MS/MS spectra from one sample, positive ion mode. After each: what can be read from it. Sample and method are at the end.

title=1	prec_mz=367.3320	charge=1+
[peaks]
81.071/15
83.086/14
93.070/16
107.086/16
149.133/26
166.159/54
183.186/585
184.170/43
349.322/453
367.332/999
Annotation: [M+H]+ of C22H42N2O2, probably 1,13-diazacyclotetracosane-2,14-dione, O=C1CCCCCCCCCCNC(=O)CCCCCCCCCCN1. Likely class: Lactams. Estimated probability 0.77. tR 572 s.
Annotated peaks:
  149.133 = C11H17+
  166.159 = C11H20N+
  183.186 = C11H23N2+
  184.170 = C11H22NO+
  349.322 = C22H41N2O+ (loss of H2O)
  367.332 = C22H43N2O2+ (precursor)
Ranked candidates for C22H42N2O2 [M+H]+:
  1,13-diazacyclotetracosane-2,14-dione, O=C1CCCCCCCCCCNC(=O)CCCCCCCCCCN1 77%
  not listed 23%

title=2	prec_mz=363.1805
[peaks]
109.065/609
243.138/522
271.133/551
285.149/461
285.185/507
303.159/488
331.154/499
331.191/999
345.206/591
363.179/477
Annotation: C20H27O6+; most likely C20H26O6 as [M+H]+. No structure assigned. Estimated probability 0.82. tR 576 s.
Annotated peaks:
  109.065 = C7H9O+
  243.138 = C16H19O2+
  271.133 = C17H19O3+ (loss of C3H8O3)
  285.149 = C18H21O3+ (loss of C2H6O3)
  285.185 = C19H25O2+ (loss of CH2O4)
  303.159 = C18H23O4+ (loss of C2H4O2)
  331.154 = C19H23O5+ (loss of CH4O)
  363.179 = C20H27O6+ (precursor)

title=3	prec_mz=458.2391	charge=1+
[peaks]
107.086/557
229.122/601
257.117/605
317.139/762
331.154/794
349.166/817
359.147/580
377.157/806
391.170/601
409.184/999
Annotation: C22H36NO9+; most likely C22H32O9 as [M+NH4]+. No structure assigned. Estimated probability 0.93. tR 576 s.
Annotated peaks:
  107.086 = C8H11+
  229.122 = C15H17O2+
  331.154 = C19H23O5+
  349.166 = C19H25O6+

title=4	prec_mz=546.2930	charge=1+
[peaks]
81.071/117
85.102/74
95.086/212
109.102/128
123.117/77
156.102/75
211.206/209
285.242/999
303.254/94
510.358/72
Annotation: A weak lead: SQMG 14:0, C23H44O11S, [M+NH4]+. Estimated probability 0.52. tR 576 s.
Annotated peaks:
  81.071 = C6H9+
  85.102 = C6H13+
  95.086 = C7H11+
  109.102 = C8H13+
  123.117 = C9H15+
  156.102 = C8H14NO2+
  211.206 = C14H27O+
  285.242 = C17H33O3+
  303.254 = C17H35O4+

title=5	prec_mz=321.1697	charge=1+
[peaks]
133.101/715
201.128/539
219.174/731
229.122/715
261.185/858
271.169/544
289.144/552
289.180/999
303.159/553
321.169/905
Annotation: C18H25O5+; most likely C18H24O5 as [M+H]+. No structure assigned. Estimated probability 0.71. tR 576 s.
Annotated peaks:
  133.101 = C10H13+
  201.128 = C14H17O+
  219.174 = C15H23O+
  229.122 = C15H17O2+ (loss of C3H8O3)
  289.144 = C17H21O4+ (loss of CH4O)
  303.159 = C18H23O4+ (loss of H2O)
  321.169 = C18H25O5+ (precursor)

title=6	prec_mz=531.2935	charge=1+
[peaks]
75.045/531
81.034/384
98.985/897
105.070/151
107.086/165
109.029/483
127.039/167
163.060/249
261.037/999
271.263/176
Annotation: A weak lead: LPI O-14:0, C23H47O11P, [M+H]+. Estimated probability 0.65. tR 577 s.
Annotated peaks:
  75.045 = C3H7O2+
  81.034 = C5H5O+
  98.985 = H4O4P+
  105.070 = C8H9+
  107.086 = C8H11+
  109.029 = C6H5O2+
  127.039 = C6H7O3+
  163.060 = C6H11O5+
  261.037 = C6H14O9P+
  271.263 = C17H35O2+

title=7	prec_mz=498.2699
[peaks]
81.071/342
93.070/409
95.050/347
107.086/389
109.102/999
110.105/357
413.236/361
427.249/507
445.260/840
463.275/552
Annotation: Tentative composition C25H40NO9+. Estimated probability 0.54. tR 579 s.
Annotated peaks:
  81.071 = C6H9+
  93.070 = C7H9+
  95.050 = C6H7O+
  107.086 = C8H11+
  109.102 = C8H13+

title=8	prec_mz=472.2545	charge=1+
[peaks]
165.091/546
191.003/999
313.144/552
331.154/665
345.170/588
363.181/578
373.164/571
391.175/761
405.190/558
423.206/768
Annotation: C23H38NO9+; most likely C23H34O9 as [M+NH4]+. No structure assigned. Estimated probability 0.88. tR 579 s.
Annotated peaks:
  165.091 = C10H13O2+
  345.170 = C20H25O5+
  363.181 = C20H27O6+
  373.164 = C21H25O6+ (loss of C2H13NO3)
  391.175 = C21H27O7+ (loss of C2H11NO2)
  405.190 = C22H29O7+ (loss of CH9NO2)

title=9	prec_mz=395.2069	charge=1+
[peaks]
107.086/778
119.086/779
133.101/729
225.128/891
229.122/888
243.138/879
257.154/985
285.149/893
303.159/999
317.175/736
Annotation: C21H31O7+; most likely C21H30O7 as [M+H]+. No structure assigned. Estimated probability 0.74. tR 579 s.
Annotated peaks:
  107.086 = C8H11+
  119.086 = C9H11+
  133.101 = C10H13+
  229.122 = C15H17O2+
  243.138 = C16H19O2+
  257.154 = C17H21O2+
  285.149 = C18H21O3+
  303.159 = C18H23O4+ (loss of C3H8O3)
  317.175 = C19H25O4+ (loss of C2H6O3)

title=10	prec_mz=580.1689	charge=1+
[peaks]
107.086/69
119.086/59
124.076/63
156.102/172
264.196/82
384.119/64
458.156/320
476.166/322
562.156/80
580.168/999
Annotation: Fragments with one fitting formula: 156.102 C8H14NO2+, 124.076 C7H10NO+, 119.086 C9H11+, 107.086 C8H11+. tR 580 s.

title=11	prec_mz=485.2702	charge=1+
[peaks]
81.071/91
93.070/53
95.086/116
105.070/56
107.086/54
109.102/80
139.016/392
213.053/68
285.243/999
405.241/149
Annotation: Fragments with one fitting formula: 109.102 C8H13+, 107.086 C8H11+, 105.070 C8H9+, 95.086 C7H11+, 93.070 C7H9+, 81.071 C6H9+. tR 582 s.

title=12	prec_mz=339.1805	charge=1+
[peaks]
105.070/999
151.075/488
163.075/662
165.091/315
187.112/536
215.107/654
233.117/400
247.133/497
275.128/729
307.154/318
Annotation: C18H27O6+; most likely C18H26O6 as [M+H]+. No structure assigned. Estimated probability 0.87. tR 586 s.
Annotated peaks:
  105.070 = C8H9+
  151.075 = C9H11O2+
  163.075 = C10H11O2+
  165.091 = C10H13O2+
  187.112 = C13H15O+
  233.117 = C14H17O3+
  247.133 = C15H19O3+ (loss of C3H8O3)
  275.128 = C16H19O4+ (loss of C2H8O2)
  307.154 = C17H23O5+ (loss of CH4O)

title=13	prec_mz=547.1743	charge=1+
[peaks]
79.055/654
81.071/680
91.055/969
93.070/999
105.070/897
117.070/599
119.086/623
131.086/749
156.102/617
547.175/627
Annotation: Candidate ion formulas, none certain: C26H31N2O9S+ (score 0.30, explains 100%). Fragments with one fitting formula: 156.102 C8H14NO2+, 131.086 C10H11+, 119.086 C9H11+, 117.070 C9H9+, 105.070 C8H9+, 93.070 C7H9+, 91.055 C7H7+, 81.071 C6H9+, 79.055 C6H7+. Possible markers: 91.055 (benzyl or tropylium). tR 587 s.

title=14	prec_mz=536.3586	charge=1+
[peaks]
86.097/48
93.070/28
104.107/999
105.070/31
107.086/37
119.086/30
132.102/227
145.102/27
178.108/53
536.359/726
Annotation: Likely LDGCC 20:5, CCC=CCC=CCC=CCC=CCC=CCCCC(=O)OCC(O)COC(OCC[N+](C)(C)C)C(=O)[O-] or a close isomer (C30H49NO7, [M+H]+). Estimated probability 0.77. tR 589 s.
Annotated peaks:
  86.097 = C5H12N+
  104.107 = C5H14NO+
  132.102 = C6H14NO2+
  178.108 = C7H16NO4+
  536.359 = C30H50NO7+ (precursor)
Ranked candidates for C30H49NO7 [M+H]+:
  LDGCC 20:5, CCC=CCC=CCC=CCC=CCC=CCCCC(=O)OCC(O)COC(OCC[N+](C)(C)C)C(=O)[O-] 24%
  not listed 76%

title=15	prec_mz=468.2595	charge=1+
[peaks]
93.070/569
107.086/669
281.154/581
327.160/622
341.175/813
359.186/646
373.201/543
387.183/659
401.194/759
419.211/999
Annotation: C24H38NO8+; most likely C24H34O8 as [M+NH4]+. No structure assigned. Estimated probability 0.95. tR 591 s.
Annotated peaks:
  93.070 = C7H9+
  107.086 = C8H11+
  341.175 = C21H25O4+
  359.186 = C21H27O5+
  373.201 = C22H29O5+ (loss of C2H9NO3)

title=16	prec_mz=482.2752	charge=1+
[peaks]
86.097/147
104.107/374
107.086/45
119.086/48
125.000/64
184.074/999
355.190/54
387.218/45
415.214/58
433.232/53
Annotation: Fragments with one fitting formula: 104.107 C5H14NO+, 86.097 C5H12N+. Possible markers: 104.107 (choline). tR 592 s.

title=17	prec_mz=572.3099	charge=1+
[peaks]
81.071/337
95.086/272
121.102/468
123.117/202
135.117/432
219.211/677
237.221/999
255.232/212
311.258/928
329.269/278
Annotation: Probably SQMG 16:1, C25H46O11S, as [M+NH4]+. Estimated probability 0.79. tR 594 s.
Annotated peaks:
  81.071 = C6H9+
  95.086 = C7H11+
  121.102 = C9H13+
  123.117 = C9H15+
  135.117 = C10H15+
  219.211 = C16H27+
  237.221 = C16H29O+
  255.232 = C16H31O2+
  311.258 = C19H35O3+
  329.269 = C19H37O4+

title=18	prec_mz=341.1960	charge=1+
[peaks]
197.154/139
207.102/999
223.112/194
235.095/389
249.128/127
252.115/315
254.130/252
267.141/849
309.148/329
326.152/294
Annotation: Tentative composition C18H29O6+. This scan alone may not settle the call. tR 594 s.

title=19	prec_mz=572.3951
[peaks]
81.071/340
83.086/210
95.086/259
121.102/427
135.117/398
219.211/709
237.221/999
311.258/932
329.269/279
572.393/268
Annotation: Tentative composition C34H54NO6+. This scan alone may not settle the call. Estimated probability 0.79. tR 595 s.
Annotated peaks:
  81.071 = C6H9+
  83.086 = C6H11+
  95.086 = C7H11+
  121.102 = C9H13+
  135.117 = C10H15+
  219.211 = C16H27+
  237.221 = C16H29O+
  311.258 = C19H35O3+
  329.269 = C19H37O4+
  572.393 = C34H54NO6+ (precursor)

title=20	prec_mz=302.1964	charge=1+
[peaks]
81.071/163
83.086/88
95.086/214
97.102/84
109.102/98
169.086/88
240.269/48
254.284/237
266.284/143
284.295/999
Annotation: Tentative composition C15H28NO5+. Much of the strong signal is not assigned to this ion. tR 598 s.

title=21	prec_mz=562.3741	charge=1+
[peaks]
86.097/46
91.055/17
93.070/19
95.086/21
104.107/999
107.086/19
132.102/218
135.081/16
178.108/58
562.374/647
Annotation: [M+H]+ of C32H51NO7; a weak lead is LDGCC 22:6, CCC=CCC=CCC=CCC=CCC=CCC=CCCC(=O)OCC(O)COC(OCC[N+](C)(C)C)C(=O)[O-] or something close to it. Estimated probability 0.67. tR 600 s.
Annotated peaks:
  86.097 = C5H12N+
  104.107 = C5H14NO+
  132.102 = C6H14NO2+
  178.108 = C7H16NO4+
  562.374 = C32H52NO7+ (precursor)
Ranked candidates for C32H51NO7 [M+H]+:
  LDGCC 22:6, CCC=CCC=CCC=CCC=CCC=CCC=CCCC(=O)OCC(O)COC(OCC[N+](C)(C)C)C(=O)[O-] 67%
  CCC=CCC=CCC=CCC=CCC=CCC=CCCC(=O)OC(CO)COC(OCC[N+](C)(C)C)C(=O)[O-] (in silico) 3%
  not listed 30%

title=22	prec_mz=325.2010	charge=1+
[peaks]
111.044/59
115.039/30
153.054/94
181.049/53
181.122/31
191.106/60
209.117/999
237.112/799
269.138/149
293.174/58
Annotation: C18H29O5+; most likely C18H28O5 as [M+H]+. No structure assigned. Estimated probability 0.84. tR 604 s.
Annotated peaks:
  111.044 = C6H7O2+
  153.054 = C8H9O3+
  181.049 = C9H9O4+
  191.106 = C12H15O2+
  209.117 = C12H17O3+
  237.112 = C13H17O4+ (loss of C5H12O)
  293.174 = C17H25O4+ (loss of CH4O)

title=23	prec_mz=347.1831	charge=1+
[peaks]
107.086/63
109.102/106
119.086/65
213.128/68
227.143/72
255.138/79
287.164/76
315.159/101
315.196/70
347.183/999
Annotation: C18H28NaO5+; most likely C18H28O5 as [M+Na]+. No structure assigned. Estimated probability 0.88. tR 605 s.
Annotated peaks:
  107.086 = C8H11+
  109.102 = C8H13+
  119.086 = C9H11+
  213.128 = C15H17O+
  227.143 = C16H19O+
  255.138 = C17H19O2+ (loss of CH9NaO3)
  287.164 = C18H23O3+ (loss of H5NaO2)
  347.183 = C18H28NaO5+ (precursor)

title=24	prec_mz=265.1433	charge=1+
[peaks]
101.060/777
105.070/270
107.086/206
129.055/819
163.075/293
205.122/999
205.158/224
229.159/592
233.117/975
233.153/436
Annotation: Candidate ion formulas, none certain: C15H21O4+ (score 0.70, explains 83%). Under C15H21O4+: peaks explained: 233.117 C14H17O3+, 205.122 C13H17O2+, 163.075 C10H11O2+, 129.055 C6H9O3+, 107.086 C8H11+, 105.070 C8H9+, 101.060 C5H9O2+. Neutral losses: CH4O to 233.117, C2H4O2 to 205.122. tR 605 s.

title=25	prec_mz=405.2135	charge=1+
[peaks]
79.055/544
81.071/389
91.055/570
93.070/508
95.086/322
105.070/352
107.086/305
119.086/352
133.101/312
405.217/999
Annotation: Candidate ion formulas, none certain: C20H29N4O5+ (score 0.24, explains 92%); C19H33O9+ (score 0.18, explains 92%). Fragments with one fitting formula: 133.101 C10H13+, 119.086 C9H11+, 107.086 C8H11+, 105.070 C8H9+, 95.086 C7H11+, 93.070 C7H9+, 91.055 C7H7+, 81.071 C6H9+, 79.055 C6H7+. Possible markers: 91.055 (benzyl or tropylium). tR 608 s.

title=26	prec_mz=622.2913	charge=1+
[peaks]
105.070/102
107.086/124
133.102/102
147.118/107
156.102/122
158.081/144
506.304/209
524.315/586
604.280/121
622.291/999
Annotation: Candidate ion formulas, none certain: C33H46NNaO7P+ (score 0.14, explains 96%). Neutral losses: H3PO4 to 524.315. Fragments with one fitting formula: 158.081 C7H12NO3+, 156.102 C8H14NO2+, 147.118 C11H15+, 133.102 C10H13+, 107.086 C8H11+, 105.070 C8H9+. tR 611 s.

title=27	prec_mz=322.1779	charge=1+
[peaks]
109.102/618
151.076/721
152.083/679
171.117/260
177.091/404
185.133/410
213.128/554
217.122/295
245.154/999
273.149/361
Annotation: Fragments with one fitting formula: 171.117 C13H15+, 109.102 C8H13+. tR 612 s.

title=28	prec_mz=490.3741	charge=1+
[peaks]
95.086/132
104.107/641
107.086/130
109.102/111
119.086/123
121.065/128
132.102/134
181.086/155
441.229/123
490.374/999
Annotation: [M+H]+ of C26H51NO7; a weak lead is LDGCC 16:0, CCCCCCCCCCCCCCCC(=O)OCC(O)COC(OCC[N+](C)(C)C)C(=O)[O-] or something close to it. Estimated probability 0.63. tR 613 s.
Annotated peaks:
  95.086 = C7H11+
  104.107 = C5H14NO+
  107.086 = C8H11+
  109.102 = C8H13+
  119.086 = C9H11+
  121.065 = C8H9O+
  132.102 = C6H14NO2+
  181.086 = C10H13O3+
  490.374 = C26H52NO7+ (precursor)
Ranked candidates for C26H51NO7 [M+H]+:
  LDGCC 16:0, CCCCCCCCCCCCCCCC(=O)OCC(O)COC(OCC[N+](C)(C)C)C(=O)[O-] 63%
  not listed 37%

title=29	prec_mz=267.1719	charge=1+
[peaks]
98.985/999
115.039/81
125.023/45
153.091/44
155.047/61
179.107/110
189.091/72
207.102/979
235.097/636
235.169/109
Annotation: Tentatively Tributyl phosphate, CCCCOP(=O)(OCCCC)OCCCC (C12H27O4P, [M+H]+). Much of the strong signal is not assigned to this ion. tR 614 s.

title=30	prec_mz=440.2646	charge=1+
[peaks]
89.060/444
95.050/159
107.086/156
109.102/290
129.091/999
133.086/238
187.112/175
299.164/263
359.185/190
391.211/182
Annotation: Tentative composition C23H38NO7+. Estimated probability 0.59. tR 614 s.
Annotated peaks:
  89.060 = C4H9O2+
  95.050 = C6H7O+
  107.086 = C8H11+
  109.102 = C8H13+
  129.091 = C7H13O2+
  133.086 = C6H13O3+
  187.112 = C13H15O+
  359.185 = C21H27O5+ (loss of C2H11NO2)
  391.211 = C22H31O6+ (loss of CH7NO)

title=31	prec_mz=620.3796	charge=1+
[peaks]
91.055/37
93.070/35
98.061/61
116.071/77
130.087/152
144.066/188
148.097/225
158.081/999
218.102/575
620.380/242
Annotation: Candidate ion formulas, none certain: C34H54NO9+ (score 0.77, explains 100%). Under C34H54NO9+: fragments: 218.102 C9H16NO5+, 158.081 C7H12NO3+. tR 615 s.

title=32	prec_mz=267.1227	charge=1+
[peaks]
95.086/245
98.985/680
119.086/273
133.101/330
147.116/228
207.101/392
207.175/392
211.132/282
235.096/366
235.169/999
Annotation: Tentative composition C14H19O5+. Estimated probability 0.66. tR 616 s.
Annotated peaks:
  95.086 = C7H11+
  119.086 = C9H11+
  133.101 = C10H13+
  147.116 = C11H15+
  207.101 = C12H15O3+ (loss of C2H4O2)
  235.096 = C13H15O4+ (loss of CH4O)

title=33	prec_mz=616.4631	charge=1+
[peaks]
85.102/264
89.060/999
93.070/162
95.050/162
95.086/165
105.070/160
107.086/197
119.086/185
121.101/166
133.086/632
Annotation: Tentative composition C30H66NO11+. Estimated probability 0.57. tR 618 s.
Annotated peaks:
  85.102 = C6H13+
  89.060 = C4H9O2+
  93.070 = C7H9+
  95.050 = C6H7O+
  95.086 = C7H11+
  105.070 = C8H9+
  107.086 = C8H11+
  119.086 = C9H11+
  121.101 = C9H13+
  133.086 = C6H13O3+
Ranked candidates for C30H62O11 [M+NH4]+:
  CCCCCCCCCCOCCOCCOCCOCCOCCOCCOCCOCCOCCOCCO 13%
  not listed 87%

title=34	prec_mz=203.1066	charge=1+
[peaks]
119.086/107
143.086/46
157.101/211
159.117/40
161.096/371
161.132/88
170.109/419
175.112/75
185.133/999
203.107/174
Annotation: Composition C13H15O2+; not identified further. tR 621 s.

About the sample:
Source given for the study: environmental samples
Mass spectrometer: Q Exactive
Preparation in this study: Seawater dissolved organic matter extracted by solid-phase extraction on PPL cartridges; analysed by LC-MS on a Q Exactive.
Material: seawater dissolved organic matter
Extract: solid-phase extraction, PPL cartridge
Setting: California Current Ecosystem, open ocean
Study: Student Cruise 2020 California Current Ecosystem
Keywords: DOM, Ocean, CCE
